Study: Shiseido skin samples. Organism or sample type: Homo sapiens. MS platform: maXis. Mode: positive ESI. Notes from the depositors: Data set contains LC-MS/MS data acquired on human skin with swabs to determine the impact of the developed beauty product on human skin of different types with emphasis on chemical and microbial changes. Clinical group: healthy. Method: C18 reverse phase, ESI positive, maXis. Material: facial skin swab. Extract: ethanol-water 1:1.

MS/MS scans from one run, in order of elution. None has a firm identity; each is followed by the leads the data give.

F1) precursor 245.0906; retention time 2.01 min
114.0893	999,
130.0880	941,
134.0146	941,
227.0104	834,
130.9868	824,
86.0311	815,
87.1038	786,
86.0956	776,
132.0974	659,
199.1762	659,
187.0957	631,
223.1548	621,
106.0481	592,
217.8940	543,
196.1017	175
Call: By mass alone: 130.0880 C6H12NO2+, 106.0481 C3H8NO3+, 86.0956 C5H12N+.

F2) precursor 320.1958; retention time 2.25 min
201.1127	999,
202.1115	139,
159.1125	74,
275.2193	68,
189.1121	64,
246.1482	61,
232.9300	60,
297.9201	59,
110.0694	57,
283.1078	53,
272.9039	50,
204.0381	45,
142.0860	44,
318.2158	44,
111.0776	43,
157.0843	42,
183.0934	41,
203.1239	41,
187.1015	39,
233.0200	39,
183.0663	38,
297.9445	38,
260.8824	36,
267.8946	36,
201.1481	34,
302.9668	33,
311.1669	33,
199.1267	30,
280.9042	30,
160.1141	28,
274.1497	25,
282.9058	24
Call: Tentative formulas, best first: C17H26N3O3+ (score 0.11, explains 55%).

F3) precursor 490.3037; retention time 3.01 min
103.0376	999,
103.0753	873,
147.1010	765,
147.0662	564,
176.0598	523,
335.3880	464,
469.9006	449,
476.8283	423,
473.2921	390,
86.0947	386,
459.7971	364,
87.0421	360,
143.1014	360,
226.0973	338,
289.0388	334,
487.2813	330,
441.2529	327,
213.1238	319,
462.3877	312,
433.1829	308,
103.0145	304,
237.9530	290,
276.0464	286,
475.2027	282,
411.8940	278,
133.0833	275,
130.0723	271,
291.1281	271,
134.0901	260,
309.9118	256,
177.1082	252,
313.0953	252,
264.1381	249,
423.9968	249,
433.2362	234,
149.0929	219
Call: By mass alone: 103.0376 C4H7O3+, 86.0947 C5H12N+.

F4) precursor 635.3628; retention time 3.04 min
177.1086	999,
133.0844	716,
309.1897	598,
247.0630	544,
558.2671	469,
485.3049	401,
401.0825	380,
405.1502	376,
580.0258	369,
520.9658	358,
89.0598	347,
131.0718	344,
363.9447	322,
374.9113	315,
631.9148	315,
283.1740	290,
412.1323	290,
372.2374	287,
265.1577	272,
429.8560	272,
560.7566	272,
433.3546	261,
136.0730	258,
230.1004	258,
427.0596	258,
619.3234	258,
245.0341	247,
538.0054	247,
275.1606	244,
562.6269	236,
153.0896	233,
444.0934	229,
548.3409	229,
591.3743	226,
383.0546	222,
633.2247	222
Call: Neutral losses: CO2 to 591.3743. By mass alone: 89.0598 C4H9O2+.

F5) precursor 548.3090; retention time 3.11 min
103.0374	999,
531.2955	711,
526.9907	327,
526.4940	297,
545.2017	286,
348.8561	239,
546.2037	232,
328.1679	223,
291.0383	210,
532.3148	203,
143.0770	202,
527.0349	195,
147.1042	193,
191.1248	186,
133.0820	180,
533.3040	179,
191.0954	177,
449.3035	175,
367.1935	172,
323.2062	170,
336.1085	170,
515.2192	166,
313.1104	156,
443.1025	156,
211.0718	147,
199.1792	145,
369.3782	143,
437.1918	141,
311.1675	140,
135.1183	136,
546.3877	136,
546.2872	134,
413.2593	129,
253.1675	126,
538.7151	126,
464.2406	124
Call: By mass alone: 135.1183 C10H15+, 103.0374 C4H7O3+.

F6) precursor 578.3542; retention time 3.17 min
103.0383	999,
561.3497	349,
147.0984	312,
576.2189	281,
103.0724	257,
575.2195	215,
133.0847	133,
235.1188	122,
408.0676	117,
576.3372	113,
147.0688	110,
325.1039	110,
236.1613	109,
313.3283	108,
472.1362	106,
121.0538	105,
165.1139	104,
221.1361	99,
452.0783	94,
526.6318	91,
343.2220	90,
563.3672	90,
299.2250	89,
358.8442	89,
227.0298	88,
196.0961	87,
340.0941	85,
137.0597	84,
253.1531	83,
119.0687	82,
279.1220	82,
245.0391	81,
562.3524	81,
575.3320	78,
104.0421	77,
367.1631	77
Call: By mass alone: 119.0687 C5H11O3+, 103.0383 C4H7O3+.

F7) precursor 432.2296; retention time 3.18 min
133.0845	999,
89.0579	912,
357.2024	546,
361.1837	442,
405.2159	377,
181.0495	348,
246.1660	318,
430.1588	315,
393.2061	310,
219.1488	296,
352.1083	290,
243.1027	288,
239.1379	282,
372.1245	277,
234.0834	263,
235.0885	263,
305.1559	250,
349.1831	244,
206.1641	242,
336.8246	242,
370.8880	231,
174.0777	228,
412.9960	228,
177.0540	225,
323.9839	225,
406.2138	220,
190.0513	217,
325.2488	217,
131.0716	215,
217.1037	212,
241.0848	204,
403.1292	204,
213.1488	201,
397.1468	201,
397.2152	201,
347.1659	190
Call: Neutral losses: HCN to 405.2159. By mass alone: 89.0579 C4H9O2+.

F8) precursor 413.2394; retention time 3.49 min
103.0745	999 <C5H11O2+>,
133.0840	919,
177.1088	468,
89.0602	426 <C4H9O2+>,
147.1023	185 <C7H15O3+>,
221.1349	180 <C17H17+ (CH20O10 lost)>,
283.1689	123,
168.1105	118,
162.1062	105,
87.0431	88 <C4H7O2+>,
80.0554	76,
129.0906	75 <C7H13O2+>,
206.1336	70,
239.1470	68 <C10H23O6+ (C8H14O4 lost)>,
259.1650	68,
111.0717	67,
88.0484	66,
371.2246	64 <C16H35O9+ (C2H2O lost)>,
186.1168	64,
255.1160	62,
107.0675	60,
209.1412	60,
374.9052	60,
225.0964	59 <C8H17O7+ (C10H20O3 lost)>,
370.8570	58,
102.0647	56,
133.1172	55,
124.0805	55,
149.0993	53,
395.2010	53,
355.1640	53 <C14H27O10+ (C4H10 lost)>,
353.2262	49,
366.1058	49,
181.0585	47,
373.2339	47,
112.8568	47
Call: Best ion formula, uncertain: C18H37O10+.

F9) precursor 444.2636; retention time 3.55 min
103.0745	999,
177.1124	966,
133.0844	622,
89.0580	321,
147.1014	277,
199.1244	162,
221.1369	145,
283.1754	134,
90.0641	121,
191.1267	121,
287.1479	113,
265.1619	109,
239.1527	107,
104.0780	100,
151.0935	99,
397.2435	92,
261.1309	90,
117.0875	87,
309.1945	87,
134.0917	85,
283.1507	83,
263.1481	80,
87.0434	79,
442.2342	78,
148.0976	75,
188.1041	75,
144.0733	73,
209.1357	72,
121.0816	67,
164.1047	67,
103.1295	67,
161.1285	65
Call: By mass alone: 89.0580 C4H9O2+, 87.0434 C4H7O2+.

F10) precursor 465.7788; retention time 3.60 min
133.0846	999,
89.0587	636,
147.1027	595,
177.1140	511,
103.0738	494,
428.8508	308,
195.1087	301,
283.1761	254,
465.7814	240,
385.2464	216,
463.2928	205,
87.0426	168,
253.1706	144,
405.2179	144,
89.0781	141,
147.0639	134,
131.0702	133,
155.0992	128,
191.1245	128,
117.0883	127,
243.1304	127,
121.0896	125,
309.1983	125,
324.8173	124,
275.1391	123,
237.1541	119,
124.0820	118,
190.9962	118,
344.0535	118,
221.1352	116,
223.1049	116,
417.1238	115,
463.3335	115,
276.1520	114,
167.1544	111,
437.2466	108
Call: By mass alone: 89.0587 C4H9O2+, 87.0426 C4H7O2+.

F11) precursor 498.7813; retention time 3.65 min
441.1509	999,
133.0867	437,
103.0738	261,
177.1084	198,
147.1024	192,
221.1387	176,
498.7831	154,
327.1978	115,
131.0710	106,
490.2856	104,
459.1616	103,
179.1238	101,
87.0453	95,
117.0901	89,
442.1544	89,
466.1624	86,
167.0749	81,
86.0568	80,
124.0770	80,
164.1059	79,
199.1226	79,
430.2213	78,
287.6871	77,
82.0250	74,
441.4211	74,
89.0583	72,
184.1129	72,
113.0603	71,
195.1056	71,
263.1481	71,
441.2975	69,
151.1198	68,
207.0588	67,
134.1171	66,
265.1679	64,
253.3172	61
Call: By mass alone: 134.1171 C6H16NO2+, 89.0583 C4H9O2+, 87.0453 C4H7O2+.

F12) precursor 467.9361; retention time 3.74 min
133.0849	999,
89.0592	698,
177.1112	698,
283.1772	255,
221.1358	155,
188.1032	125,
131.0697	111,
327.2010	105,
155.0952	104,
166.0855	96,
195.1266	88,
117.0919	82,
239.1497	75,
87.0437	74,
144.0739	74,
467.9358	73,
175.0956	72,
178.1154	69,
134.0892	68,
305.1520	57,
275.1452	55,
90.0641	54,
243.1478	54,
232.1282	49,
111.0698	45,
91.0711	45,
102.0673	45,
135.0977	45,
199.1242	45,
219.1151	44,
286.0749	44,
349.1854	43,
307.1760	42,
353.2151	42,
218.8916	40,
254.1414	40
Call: By mass alone: 89.0592 C4H9O2+, 87.0437 C4H7O2+.

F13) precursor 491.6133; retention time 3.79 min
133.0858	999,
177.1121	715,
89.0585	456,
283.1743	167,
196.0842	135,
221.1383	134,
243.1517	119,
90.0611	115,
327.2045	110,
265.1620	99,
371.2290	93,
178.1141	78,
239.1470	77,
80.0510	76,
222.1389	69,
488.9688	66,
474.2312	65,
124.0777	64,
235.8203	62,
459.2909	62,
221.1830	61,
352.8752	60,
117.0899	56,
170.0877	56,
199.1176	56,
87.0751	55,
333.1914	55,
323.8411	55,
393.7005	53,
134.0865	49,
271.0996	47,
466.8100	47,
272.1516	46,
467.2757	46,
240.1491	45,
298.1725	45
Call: By mass alone: 124.0777 C7H10NO+, 89.0585 C4H9O2+, 80.0510 C5H6N+.

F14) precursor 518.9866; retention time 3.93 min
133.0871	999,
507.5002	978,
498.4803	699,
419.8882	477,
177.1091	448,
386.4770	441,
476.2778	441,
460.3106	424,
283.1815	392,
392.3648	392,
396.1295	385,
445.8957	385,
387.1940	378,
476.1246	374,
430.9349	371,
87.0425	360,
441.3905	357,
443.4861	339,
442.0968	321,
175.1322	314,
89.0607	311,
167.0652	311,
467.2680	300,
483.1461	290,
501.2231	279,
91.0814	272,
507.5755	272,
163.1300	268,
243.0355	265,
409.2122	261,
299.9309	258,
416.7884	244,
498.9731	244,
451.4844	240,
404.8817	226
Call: By mass alone: 89.0607 C4H9O2+, 87.0425 C4H7O2+.

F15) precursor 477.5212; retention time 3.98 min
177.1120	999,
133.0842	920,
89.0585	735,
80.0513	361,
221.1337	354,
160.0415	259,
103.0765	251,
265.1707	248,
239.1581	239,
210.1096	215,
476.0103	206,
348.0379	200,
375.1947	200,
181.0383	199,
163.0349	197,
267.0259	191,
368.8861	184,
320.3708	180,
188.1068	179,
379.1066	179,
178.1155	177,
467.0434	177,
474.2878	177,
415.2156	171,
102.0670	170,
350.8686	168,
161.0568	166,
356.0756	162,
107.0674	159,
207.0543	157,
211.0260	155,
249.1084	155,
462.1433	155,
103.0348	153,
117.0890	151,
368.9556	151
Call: By mass alone: 89.0585 C4H9O2+, 80.0513 C5H6N+.

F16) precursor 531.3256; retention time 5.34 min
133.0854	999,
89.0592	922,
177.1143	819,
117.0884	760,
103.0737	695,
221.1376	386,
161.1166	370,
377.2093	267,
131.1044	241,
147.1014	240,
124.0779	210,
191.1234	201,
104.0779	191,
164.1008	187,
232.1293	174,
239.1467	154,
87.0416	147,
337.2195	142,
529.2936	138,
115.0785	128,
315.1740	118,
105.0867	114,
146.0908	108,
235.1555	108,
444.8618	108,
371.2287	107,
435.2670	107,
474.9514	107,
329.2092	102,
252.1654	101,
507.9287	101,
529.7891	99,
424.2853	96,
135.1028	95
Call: By mass alone: 146.0908 C5H12N3O2+, 89.0592 C4H9O2+.
